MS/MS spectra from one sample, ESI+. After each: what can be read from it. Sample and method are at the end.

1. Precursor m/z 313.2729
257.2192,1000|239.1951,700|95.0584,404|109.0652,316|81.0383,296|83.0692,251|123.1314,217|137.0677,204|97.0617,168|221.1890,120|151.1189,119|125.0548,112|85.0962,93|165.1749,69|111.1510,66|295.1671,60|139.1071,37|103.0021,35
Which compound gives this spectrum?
Tentative composition C19H37O3+. This scan alone may not settle the call. Much of the strong signal is not assigned to this ion. Observed at 1450 s.

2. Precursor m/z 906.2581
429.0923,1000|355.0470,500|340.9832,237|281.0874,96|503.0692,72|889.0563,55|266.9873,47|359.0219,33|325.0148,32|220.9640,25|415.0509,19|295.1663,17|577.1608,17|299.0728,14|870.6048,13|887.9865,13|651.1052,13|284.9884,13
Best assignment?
Likely siloxane background ion. This scan alone may not settle the call. Observed at 1451 s.

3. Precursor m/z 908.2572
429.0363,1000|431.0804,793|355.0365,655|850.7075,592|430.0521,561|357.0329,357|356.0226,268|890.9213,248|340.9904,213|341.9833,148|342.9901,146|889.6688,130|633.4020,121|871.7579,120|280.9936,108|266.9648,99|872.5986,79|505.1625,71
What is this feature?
Likely siloxane background ion. This scan alone may not settle the call. Observed at 1451 s.

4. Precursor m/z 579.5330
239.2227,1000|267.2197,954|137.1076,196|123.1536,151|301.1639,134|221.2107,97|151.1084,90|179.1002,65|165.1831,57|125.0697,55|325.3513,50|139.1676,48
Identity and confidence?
Composition C37H71O4+; not identified further. This scan alone may not settle the call. Observed at 1456 s.

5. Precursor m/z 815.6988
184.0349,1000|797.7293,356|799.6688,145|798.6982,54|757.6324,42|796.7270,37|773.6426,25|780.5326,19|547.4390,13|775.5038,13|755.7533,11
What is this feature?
Tentative composition C47H96N2O6P+. Observed at 1457 s.

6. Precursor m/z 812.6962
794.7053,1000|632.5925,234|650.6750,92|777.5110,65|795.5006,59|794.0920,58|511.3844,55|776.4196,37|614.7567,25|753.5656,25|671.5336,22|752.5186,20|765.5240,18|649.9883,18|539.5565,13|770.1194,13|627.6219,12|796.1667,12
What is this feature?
Tentative composition C48H94NO8+. Much of the strong signal is not assigned to this ion. Observed at 1465 s.

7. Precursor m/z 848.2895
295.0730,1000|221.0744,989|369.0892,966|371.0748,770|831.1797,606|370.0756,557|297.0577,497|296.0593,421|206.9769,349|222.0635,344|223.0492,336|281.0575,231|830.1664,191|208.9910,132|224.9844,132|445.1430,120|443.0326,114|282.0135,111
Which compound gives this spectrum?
Likely siloxane background ion. This scan alone may not settle the call. Observed at 1467 s.

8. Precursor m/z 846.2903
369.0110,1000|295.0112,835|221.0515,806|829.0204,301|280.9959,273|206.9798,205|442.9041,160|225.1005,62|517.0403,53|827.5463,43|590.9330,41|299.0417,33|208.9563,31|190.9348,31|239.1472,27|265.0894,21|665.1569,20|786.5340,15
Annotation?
Likely siloxane background ion. This scan alone may not settle the call. Observed at 1476 s.

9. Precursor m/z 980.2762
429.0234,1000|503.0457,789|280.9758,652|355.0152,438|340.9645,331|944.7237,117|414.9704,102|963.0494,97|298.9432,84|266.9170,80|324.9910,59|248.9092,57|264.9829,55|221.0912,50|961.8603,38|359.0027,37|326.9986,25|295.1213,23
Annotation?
Likely siloxane background ion. This scan alone may not settle the call. Observed at 1479 s.

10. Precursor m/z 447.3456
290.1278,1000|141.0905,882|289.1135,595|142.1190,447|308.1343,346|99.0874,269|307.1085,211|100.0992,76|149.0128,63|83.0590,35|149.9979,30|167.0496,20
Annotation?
Tentative composition C28H47O4+. Much of the strong signal is not assigned to this ion. Observed at 1482 s.

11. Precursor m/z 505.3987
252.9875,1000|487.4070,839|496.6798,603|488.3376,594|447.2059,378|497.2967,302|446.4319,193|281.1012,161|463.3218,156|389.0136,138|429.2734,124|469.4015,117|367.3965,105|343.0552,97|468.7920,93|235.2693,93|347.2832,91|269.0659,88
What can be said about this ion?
Tentative composition C30H53N2O4+. This scan alone may not settle the call. Much of the strong signal is not assigned to this ion. Observed at 1483 s.

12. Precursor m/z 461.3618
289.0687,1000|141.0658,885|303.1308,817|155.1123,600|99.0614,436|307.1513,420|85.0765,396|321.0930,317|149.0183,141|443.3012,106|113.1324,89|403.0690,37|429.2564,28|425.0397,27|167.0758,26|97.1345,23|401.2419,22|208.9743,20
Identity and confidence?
Tentative composition C29H49O4+. This scan alone may not settle the call. Much of the strong signal is not assigned to this ion. Observed at 1490 s.

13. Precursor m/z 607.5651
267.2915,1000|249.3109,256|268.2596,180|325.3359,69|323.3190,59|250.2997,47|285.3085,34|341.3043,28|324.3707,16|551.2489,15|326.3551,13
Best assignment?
Composition C39H75O4+; not identified further. This scan alone may not settle the call. Much of the strong signal is not assigned to this ion. Observed at 1495 s.

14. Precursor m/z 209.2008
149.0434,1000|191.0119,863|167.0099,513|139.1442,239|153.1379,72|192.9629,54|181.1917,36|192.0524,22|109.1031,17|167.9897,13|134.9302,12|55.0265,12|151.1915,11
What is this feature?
Composition C13H25N2+; not identified further. This scan alone may not settle the call. Much of the strong signal is not assigned to this ion. Observed at 1496 s.

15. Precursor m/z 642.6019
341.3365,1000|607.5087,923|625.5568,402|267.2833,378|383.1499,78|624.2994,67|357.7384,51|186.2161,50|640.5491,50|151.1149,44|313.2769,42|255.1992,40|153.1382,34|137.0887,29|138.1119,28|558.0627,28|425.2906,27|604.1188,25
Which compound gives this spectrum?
Tentative composition C39H80NO5+. Observed at 1498 s.

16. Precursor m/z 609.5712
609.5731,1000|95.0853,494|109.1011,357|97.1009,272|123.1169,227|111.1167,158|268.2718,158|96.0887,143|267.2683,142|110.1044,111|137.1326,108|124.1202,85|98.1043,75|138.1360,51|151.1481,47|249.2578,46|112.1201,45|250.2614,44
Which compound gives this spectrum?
Tentative composition C39H75O4+. What was isolated is the M+2 isotope of that ion. Observed at 1499 s.

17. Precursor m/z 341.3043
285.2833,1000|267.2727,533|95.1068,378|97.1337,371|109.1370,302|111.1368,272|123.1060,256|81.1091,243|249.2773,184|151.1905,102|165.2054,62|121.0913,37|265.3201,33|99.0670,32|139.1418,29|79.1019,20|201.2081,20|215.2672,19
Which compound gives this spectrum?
Tentative composition C21H41O3+. This scan alone may not settle the call. Much of the strong signal is not assigned to this ion. Observed at 1500 s.

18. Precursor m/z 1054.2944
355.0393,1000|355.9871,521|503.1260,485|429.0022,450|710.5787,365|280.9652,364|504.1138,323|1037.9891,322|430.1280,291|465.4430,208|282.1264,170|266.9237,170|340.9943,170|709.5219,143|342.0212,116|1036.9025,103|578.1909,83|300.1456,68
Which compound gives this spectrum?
Likely siloxane background ion. This scan alone may not settle the call. Observed at 1506 s.

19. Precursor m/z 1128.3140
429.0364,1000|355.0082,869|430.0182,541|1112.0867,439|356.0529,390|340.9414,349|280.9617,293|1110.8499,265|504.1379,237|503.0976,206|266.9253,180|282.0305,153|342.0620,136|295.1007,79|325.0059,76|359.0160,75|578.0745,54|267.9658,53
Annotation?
Likely siloxane background ion. This scan alone may not settle the call. Observed at 1527 s.

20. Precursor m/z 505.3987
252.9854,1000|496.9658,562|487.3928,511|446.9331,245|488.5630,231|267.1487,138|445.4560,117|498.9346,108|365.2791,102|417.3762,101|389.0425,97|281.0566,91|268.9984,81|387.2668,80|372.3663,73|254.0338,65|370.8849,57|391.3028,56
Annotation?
Tentative composition C30H53N2O4+. This scan alone may not settle the call. Observed at 1532 s.

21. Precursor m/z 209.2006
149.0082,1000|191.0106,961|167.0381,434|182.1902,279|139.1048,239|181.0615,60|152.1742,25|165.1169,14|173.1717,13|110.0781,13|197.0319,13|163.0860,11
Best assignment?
Composition C13H25N2+; not identified further. This scan alone may not settle the call. Much of the strong signal is not assigned to this ion. Observed at 1532 s.

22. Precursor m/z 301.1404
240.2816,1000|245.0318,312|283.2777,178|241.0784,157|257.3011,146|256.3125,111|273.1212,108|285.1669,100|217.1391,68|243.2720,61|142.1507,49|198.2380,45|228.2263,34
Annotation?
Composition C16H22NaO4+; not identified further. This ion alone may not settle the call. Observed at 1535 s.

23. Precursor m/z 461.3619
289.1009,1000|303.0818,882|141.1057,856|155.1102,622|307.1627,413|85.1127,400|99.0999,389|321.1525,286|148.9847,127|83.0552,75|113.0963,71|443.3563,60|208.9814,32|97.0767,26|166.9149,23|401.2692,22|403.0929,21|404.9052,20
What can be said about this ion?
Composition C29H49O4+; not identified further. This scan alone may not settle the call. Much of the strong signal is not assigned to this ion. Observed at 1536 s.

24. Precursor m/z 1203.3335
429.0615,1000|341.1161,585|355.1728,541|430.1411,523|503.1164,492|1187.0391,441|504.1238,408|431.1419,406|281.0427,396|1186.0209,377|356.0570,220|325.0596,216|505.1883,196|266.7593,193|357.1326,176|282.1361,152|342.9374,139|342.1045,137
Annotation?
Likely siloxane background ion. This scan alone may not settle the call. Observed at 1553 s.

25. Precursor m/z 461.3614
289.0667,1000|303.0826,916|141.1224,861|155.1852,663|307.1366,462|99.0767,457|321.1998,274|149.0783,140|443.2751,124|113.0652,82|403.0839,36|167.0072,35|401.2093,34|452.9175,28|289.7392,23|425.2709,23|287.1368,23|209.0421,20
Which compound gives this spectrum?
Tentative composition C29H49O4+. This scan alone may not settle the call. Much of the strong signal is not assigned to this ion. Observed at 1559 s.

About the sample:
Species: Homo sapiens
Acquired on: LTQ Velos ETD
Preparation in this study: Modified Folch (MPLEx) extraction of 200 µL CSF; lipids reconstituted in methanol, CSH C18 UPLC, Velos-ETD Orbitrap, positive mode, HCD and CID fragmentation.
Sample metadata: material: cerebrospinal fluid; clinical group: reference population (no known metabolic disease); method: lipidomics LC-MS/MS positive mode
Project: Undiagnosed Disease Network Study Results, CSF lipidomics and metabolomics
